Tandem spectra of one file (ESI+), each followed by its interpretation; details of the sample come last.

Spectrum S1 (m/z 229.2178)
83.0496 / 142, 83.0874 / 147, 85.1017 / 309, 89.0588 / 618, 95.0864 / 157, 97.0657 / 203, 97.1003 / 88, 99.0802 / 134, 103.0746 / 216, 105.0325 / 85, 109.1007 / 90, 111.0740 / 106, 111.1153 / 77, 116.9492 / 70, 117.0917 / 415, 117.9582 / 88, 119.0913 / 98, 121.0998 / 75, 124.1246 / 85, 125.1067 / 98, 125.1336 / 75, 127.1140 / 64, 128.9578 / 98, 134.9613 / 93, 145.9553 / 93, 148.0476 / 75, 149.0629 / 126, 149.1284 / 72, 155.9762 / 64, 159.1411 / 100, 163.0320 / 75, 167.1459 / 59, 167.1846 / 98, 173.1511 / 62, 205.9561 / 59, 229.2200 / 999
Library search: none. Formula: undetermined. Fragments with one fitting formula: 125.1336 C9H17+, 85.1017 C6H13+. Retention 6.5 min.

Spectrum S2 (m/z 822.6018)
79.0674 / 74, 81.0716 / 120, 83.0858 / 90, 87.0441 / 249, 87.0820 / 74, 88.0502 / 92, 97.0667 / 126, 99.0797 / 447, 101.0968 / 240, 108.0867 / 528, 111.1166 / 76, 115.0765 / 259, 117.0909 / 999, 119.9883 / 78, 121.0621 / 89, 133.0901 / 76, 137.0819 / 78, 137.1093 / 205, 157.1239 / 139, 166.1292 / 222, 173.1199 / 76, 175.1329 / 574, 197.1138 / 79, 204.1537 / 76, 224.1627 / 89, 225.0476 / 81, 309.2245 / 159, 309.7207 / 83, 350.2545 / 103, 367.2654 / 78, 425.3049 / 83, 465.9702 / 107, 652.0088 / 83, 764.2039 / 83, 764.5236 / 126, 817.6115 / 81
Best ion formula, uncertain: C47H85NO8P+. Estimated probability 0.57. Retention 8.8 min.

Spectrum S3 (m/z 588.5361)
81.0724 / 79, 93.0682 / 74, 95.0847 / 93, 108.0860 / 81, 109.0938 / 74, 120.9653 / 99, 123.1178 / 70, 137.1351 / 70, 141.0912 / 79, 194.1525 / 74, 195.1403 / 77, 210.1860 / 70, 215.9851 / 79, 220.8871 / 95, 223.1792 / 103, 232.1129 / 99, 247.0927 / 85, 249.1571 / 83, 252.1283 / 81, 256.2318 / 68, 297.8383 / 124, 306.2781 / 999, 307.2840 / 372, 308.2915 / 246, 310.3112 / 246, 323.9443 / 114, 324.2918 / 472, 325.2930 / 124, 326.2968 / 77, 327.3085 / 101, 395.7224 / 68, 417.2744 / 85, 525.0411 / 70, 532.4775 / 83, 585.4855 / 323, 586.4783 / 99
The ion is C38H70NO3+. Retention 8.9 min.

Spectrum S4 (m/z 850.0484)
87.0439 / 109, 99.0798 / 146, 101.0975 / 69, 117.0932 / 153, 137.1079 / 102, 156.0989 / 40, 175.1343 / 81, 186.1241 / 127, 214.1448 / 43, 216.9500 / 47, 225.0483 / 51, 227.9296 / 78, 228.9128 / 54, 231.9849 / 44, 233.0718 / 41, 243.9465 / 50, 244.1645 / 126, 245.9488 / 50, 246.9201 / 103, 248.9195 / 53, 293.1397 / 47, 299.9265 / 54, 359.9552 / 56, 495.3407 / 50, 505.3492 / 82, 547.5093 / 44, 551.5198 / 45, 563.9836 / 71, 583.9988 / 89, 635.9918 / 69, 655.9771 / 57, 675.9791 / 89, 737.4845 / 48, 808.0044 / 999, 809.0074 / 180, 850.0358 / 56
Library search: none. Formula: undetermined. Neutral losses: C3H6 to 808.0044. Fragments with one fitting formula: 137.1079 C8H13N2+, 101.0975 C6H13O+, 87.0439 C4H7O2+. Retention 9.8 min.

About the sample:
Organism or sample type: Homo sapiens
Acquired on: maXis
Material: stool
Recent antibiotic use: <1 month
Extract: ethanol extraction
Study: CMI - UVA Fecal Metabolomics 10.11.2018
